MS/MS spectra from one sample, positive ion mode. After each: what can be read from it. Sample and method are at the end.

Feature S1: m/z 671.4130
(120.080, 14); (171.148, 4) C9H19N2O+; (217.133, 17) C13H17N2O+; (245.128, 12) C14H17N2O2+; (279.170, 11) C15H23N2O3+; (376.224, 9); (473.276, 100) C25H37N4O5+; (474.279, 27); (671.413, 8) C35H55N6O7+ (precursor)
Annotation: [M+H]+ of C35H54N6O7; a weak lead is CC(C)CC(NC(=O)C(Cc1ccccc1)NC(=O)C1CCCN1C(=O)C1CCCN1C(=O)C(NC(=O)C(N)C(C)C)C(C)C)C(=O)O or something close to it. Class: Polypeptides. Elutes at 2.8 min.
Structure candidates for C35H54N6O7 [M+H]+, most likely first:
- CC(C)CC(NC(=O)C(Cc1ccccc1)NC(=O)C1CCCN1C(=O)C1CCCN1C(=O)C(NC(=O)C(N)C(C)C)C(C)C)C(=O)O 0.58
- CCC(C)C(NC(=O)C(Cc1ccccc1)NC(=O)C1CCCN1C(=O)C1CCCN1C(=O)C(NC(=O)C(N)C(C)C)C(C)C)C(=O)O (in silico) 0.05
- something else 0.37

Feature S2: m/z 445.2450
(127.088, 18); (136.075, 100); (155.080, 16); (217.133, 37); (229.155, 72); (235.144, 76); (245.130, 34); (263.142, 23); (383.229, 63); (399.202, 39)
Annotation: Mass differences fit C2H6O to 399.202. No confident formula. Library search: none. Elutes at 2.8 min.

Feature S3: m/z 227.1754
(86.095, 45) C5H12N+; (114.090, 9) C6H12NO+; (154.158, 11) C10H20N+ (loss of C2H3NO2); (182.153, 15) C11H20NO+ (loss of CH3NO); (183.155, 2); (199.180, 12) C11H23N2O+ (loss of CO); (227.175, 100) C12H23N2O2+ (precursor)
Annotation: [M+H]+ of C12H22N2O2; a weak lead is Cyclo(L-leucyl-leucyl), CC(C)CC1NC(=O)C(CC(C)C)NC1=O or something close to it. Class: Carboxylic acids and derivatives. Elutes at 2.8 min.
Structure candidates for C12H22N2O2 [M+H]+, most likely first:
- Cyclo(L-leucyl-leucyl), CC(C)CC1NC(=O)C(CC(C)C)NC1=O 0.52
- Cyclo-(Leu-Ile), CCC(C)C1N=C(O)C(CC(C)C)N=C1O 0.04
- something else 0.44

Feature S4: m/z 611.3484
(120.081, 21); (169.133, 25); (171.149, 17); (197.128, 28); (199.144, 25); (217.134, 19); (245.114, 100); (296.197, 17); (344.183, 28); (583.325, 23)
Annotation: No confident formula. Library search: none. Elutes at 2.8 min.

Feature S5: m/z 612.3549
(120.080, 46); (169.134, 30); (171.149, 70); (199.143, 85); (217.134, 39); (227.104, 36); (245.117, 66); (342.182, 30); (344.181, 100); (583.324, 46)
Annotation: By mass alone: 171.149 C9H19N2O+, 169.134 C9H17N2O+. No confident formula. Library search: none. Elutes at 2.9 min.

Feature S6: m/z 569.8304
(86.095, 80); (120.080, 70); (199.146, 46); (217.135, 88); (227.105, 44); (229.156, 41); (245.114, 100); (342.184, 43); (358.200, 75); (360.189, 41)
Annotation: No confident formula. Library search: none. Elutes at 2.9 min.

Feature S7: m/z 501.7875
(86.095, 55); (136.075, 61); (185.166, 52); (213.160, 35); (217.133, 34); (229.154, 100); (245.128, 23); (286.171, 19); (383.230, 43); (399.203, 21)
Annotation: By mass alone: 86.095 C5H12N+. Commonly read as 86.095 (leucine or isoleucine immonium), though other structures fit. No confident formula. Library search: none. Elutes at 2.9 min.

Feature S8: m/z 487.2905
(132.080, 56) C9H10N+; (188.143, 49) C13H18N+; (189.147, 11); (215.138, 100) C10H19N2O3+; (216.143, 15); (229.135, 24); (245.164, 17) C15H21N2O+; (273.160, 57) C16H21N2O2+; (374.207, 53) C20H28N3O4+; (487.293, 49) C26H39N4O5+ (precursor)
Annotation: Ion C26H39N4O5+, likely [M+H]+ of C26H38N4O5; structure open. Elutes at 2.9 min.

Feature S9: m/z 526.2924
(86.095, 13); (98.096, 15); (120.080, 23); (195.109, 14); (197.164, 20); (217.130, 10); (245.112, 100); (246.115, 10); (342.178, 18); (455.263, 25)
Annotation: By mass alone: 98.096 C6H12N+, 86.095 C5H12N+. No confident formula. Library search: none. Elutes at 3.0 min.

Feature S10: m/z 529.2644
(130.064, 52); (158.062, 7); (227.118, 75) C14H15N2O+; (228.122, 8); (229.155, 29) C11H21N2O3+; (255.113, 100) C15H15N2O2+; (256.114, 15); (283.106, 56) C16H15N2O3+; (284.112, 9); (380.160, 12) C21H22N3O4+
Annotation: Best ion formula, uncertain: C27H37N4O7+. Another ion of the same compound would help confirm this. Elutes at 3.0 min.

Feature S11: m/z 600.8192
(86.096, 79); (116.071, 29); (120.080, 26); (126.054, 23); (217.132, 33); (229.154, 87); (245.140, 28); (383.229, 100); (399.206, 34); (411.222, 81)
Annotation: By mass alone: 116.071 C5H10NO2+, 86.096 C5H12N+. Commonly read as 86.096 (leucine or isoleucine immonium), though other structures fit. No confident formula. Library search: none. Elutes at 3.0 min.

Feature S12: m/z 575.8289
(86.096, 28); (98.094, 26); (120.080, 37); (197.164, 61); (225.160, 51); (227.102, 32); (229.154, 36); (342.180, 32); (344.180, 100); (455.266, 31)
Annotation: By mass alone: 86.096 C5H12N+. Commonly read as 86.096 (leucine or isoleucine immonium), though other structures fit. No confident formula. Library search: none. Elutes at 3.1 min.

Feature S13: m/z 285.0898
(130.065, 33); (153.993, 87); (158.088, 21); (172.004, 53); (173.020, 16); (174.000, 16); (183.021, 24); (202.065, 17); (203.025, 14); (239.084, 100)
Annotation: Best ion formula, uncertain: C12H17N2O4S+. Elutes at 3.1 min.

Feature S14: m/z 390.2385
(120.079, 14); (129.069, 8) C10H9+; (132.079, 31); (188.143, 96) C13H18N+; (189.145, 13); (245.163, 22) C15H21N2O+; (273.157, 35); (277.154, 100) C15H21N2O3+; (278.157, 15); (390.238, 63) C21H32N3O4+ (precursor)
Annotation: Best ion formula, uncertain: C21H32N3O4+. Elutes at 3.1 min.

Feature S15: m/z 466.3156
(86.096, 35) C5H12N+; (143.083, 18); (173.132, 18) C13H17+; (229.153, 18); (337.249, 43); (355.264, 21) C24H35O2+; (412.279, 48) C23H40O6+•; (430.292, 100) C26H40NO4+ (loss of 2 H2O); (431.301, 27) C26H41NO4+•; (448.325, 19)
Annotation: Ion C26H44NO6+, likely [M+H]+ of C26H43NO6; structure open. Class: Steroids and steroid derivatives. Elutes at 3.1 min.
Structure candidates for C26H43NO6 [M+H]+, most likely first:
- glycohyocholic acid, CC(CCC(=O)NCC(=O)O)C1CCC2C3C(O)C(O)C4CC(O)CCC4(C)C3CCC12C 0.07
- CC(CCC(=O)NCC(=O)O)C1CCC2C3(O)CCC4CC(O)CCC4(C)C3CC(O)C12C 0.05
- something else 0.88

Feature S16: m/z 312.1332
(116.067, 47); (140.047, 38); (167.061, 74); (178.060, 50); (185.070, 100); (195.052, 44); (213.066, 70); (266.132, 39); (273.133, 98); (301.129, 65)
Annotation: Ion C17H18N3O3+, likely [M+H]+ of C17H17N3O3; structure open. Elutes at 3.1 min.

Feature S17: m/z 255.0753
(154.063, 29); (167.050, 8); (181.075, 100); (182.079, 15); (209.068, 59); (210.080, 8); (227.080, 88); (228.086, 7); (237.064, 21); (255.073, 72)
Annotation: Mass differences fit H2O to 237.064, CO to 227.080, CH2O2 to 209.068, C2H2O3 to 181.075. No confident formula. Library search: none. Elutes at 3.1 min.

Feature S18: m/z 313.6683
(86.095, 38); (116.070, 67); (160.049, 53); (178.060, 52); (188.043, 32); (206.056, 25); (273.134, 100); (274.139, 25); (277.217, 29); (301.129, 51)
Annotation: By mass alone: 86.095 C5H12N+. Commonly read as 86.095 (leucine or isoleucine immonium), though other structures fit. No confident formula. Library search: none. Elutes at 3.1 min.

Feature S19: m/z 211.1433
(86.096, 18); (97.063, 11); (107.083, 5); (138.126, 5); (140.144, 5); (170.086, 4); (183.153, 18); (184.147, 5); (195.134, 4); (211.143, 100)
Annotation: Ion C11H19N2O2+, likely [M+H]+ of C11H18N2O2; structure open. Elutes at 3.2 min.

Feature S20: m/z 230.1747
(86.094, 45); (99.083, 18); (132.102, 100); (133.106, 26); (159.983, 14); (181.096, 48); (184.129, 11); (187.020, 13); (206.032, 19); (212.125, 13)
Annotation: Ion formula C12H24NO3+; adduct and structure open. A better scan would help confirm this. Much of the strong signal is not assigned to this ion. Elutes at 3.2 min.

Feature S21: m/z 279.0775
(134.093, 26); (177.058, 14) C13H7N+•; (178.064, 42) C13H8N+; (180.043, 14); (205.077, 100); (233.071, 41) C15H9N2O+ (loss of CH2O2); (251.082, 54) C15H11N2O2+ (loss of CO); (253.834, 12); (261.065, 31) C16H9N2O2+ (loss of H2O); (279.076, 51) C16H11N2O3+ (precursor)
Annotation: Ion C16H11N2O3+, likely [M+H]+ of C16H10N2O3; structure open. A better scan would help confirm this. Elutes at 3.2 min.

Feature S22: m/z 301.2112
(84.028, 14); (84.043, 41); (96.084, 15); (101.070, 16) C4H9N2O+; (129.065, 50) C5H9N2O2+; (130.050, 100) C5H8NO3+; (147.076, 67) C5H11N2O3+; (155.138, 30); (172.168, 27); (283.201, 15) C15H27N2O3+ (loss of H2O)
Annotation: Likely Gln-C10:0, CCCCCCCCCC(=O)NC(CCC(N)=O)C(=O)O or a close isomer (C15H28N2O4, [M+H]+). Class: Carboxylic acids and derivatives. Elutes at 3.2 min.
Structure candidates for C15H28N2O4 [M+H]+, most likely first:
- Gln-C10:0, CCCCCCCCCC(=O)NC(CCC(N)=O)C(=O)O 0.22
- something else 0.78

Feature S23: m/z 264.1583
(99.079, 6); (120.080, 100); (121.083, 11); (166.086, 60) C9H12NO2+ (loss of C6H10O); (167.087, 8)
Annotation: Ion C15H22NO3+, likely [M+H]+ of C15H21NO3; structure open. Class: Carboxylic acids and derivatives. A better scan would help confirm this. Elutes at 3.3 min.
Structure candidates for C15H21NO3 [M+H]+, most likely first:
- Phe-C6:0, CCCCCC(=O)NC(Cc1ccccc1)C(=O)O 0.19
- 2-(4-methylpentanoylamino)-3-phenylpropanoic acid, CC(C)CCC(=O)NC(Cc1ccccc1)C(=O)O 0.12
- something else 0.69

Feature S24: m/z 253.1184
(82.064, 6) C5H8N+; (86.100, 11); (139.047, 8); (140.032, 10); (151.049, 12) C7H7N2O2+; (159.123, 7); (195.105, 7); (207.113, 100) C11H15N2O2+ (loss of CH2O2); (243.046, 7); (253.118, 14) C12H17N2O4+ (precursor)
Annotation: Ion C12H17N2O4+, likely [M+H]+ of C12H16N2O4; structure open. Class: Carboxylic acids and derivatives. Elutes at 3.3 min.

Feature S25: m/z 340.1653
(154.066, 45); (155.064, 10); (181.075, 97) C12H9N2+; (182.075, 14); (199.088, 69); (209.069, 39) C13H9N2O+; (227.079, 47) C13H11N2O2+; (228.084, 15); (294.157, 23); (340.165, 100) C19H22N3O3+ (precursor)
Annotation: Ion C19H22N3O3+, likely [M+H]+ of C19H21N3O3; structure open. A better scan would help confirm this. Elutes at 3.3 min.

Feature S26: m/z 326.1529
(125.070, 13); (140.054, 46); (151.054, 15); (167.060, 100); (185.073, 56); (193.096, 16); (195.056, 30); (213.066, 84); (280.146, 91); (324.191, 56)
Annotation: Mass differences fit CH2O2 to 280.146. Candidate ion formulas, none certain: C15H24N3O3S+, score 0.38. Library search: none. Elutes at 3.3 min.

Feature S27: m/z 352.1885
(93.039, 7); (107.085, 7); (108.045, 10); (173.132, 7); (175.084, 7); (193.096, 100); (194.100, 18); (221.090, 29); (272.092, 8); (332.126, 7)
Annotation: By mass alone: 173.132 C13H17+, 108.045 C6H6NO+, 107.085 C8H11+. No confident formula. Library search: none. Elutes at 3.4 min.

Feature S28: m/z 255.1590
(109.099, 16); (137.099, 11); (149.132, 7) C11H17+; (151.145, 10); (191.140, 9); (195.138, 100) C12H19O2+ (loss of C2H4O2); (196.145, 8); (199.096, 9) C10H15O4+ (loss of C4H8); (237.072, 8); (255.159, 9) C14H23O4+ (precursor)
Annotation: Ion C14H23O4+, likely [M+H]+ of C14H22O4; structure open. A better scan would help confirm this. Elutes at 3.4 min.

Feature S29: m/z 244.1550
(85.064, 35) C5H9O+; (86.096, 100) C5H12N+; (93.075, 5); (113.063, 7); (120.079, 11); (132.101, 56) C6H14NO2+; (149.060, 7) C9H9O2+ (loss of C3H13NO2); (198.150, 41); (199.154, 11); (217.137, 5)
Annotation: Ion formula C12H22NO4+; adduct and structure open. Class: Carboxylic acids and derivatives. A better scan would help confirm this. Elutes at 3.4 min.

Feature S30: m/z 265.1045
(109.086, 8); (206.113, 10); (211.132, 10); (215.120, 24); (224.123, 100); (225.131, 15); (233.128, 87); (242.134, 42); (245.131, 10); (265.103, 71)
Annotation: No confident formula. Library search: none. Elutes at 3.4 min.

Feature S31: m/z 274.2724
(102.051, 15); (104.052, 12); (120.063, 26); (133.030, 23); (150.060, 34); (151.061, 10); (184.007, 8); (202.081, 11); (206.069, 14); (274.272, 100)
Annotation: Best ion formula, uncertain: C16H36NO2+. A better scan would help confirm this. Elutes at 3.5 min.

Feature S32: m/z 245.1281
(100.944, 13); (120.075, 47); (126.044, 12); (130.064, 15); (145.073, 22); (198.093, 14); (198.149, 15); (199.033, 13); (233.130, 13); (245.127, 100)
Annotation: Ion C14H17N2O2+, likely [M+H]+ of C14H16N2O2; structure open. Elutes at 3.5 min.

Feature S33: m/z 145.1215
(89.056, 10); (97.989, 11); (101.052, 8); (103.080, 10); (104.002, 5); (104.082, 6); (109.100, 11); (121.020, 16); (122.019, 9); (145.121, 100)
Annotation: Best ion formula, uncertain: C8H17O2+. Elutes at 3.5 min.

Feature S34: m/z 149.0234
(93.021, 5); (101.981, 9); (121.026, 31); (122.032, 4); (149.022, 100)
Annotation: Best ion formula, uncertain: C8H5O3+. A better scan would help confirm this. Elutes at 3.6 min.

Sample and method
Source given for the study: Homo sapiens
Instrument: maXis
Study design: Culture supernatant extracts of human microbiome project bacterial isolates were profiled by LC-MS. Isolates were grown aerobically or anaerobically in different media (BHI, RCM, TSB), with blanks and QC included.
This injection: extract: SPE, 100% methanol elution; material: culture supernatant; strain: Parvimonas sp. F0139; setting: anaerobic; method: C18 reverse phase, positive ESI, maXis Impact HD; medium: brain heart infusion broth
Study: HMP cultures full set
